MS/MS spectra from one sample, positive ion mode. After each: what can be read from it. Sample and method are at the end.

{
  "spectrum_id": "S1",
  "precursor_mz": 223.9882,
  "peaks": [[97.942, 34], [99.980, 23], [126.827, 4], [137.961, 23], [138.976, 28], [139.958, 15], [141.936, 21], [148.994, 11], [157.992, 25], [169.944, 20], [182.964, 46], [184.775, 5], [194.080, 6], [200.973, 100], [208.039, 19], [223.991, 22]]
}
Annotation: Reads as inorganic or metal-containing ion. This scan alone may not settle the call. Observed at 9.9 min.

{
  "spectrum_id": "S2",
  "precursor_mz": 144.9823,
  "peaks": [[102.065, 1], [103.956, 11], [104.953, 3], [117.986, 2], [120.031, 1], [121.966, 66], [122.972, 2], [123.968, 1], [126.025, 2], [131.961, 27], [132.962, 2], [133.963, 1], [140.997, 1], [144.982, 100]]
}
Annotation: Reads as inorganic or metal-containing ion. Observed at 9.9 min.

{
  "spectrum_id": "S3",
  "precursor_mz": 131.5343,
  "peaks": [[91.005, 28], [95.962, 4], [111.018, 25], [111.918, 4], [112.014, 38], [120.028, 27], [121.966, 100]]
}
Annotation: Reads as inorganic or metal-containing ion. This scan alone may not settle the call. Observed at 9.9 min.

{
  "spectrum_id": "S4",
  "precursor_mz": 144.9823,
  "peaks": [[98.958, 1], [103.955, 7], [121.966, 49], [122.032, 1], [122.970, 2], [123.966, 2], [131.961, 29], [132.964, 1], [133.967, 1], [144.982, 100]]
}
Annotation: Reads as inorganic or metal-containing ion. Observed at 9.9 min.

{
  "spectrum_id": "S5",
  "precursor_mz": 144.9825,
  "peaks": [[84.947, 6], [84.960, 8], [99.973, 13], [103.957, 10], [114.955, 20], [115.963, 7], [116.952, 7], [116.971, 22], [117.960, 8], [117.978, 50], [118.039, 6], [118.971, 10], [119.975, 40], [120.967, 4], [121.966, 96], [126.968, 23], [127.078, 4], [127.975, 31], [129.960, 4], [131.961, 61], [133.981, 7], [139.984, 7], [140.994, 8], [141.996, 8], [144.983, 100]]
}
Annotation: Reads as inorganic or metal-containing ion. Observed at 10.0 min.

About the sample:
Organism: Homo sapiens
Acquired on: maXis
Preparation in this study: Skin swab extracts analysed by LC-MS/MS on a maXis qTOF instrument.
This injection: material: skin swab extract
Project: skin swabs
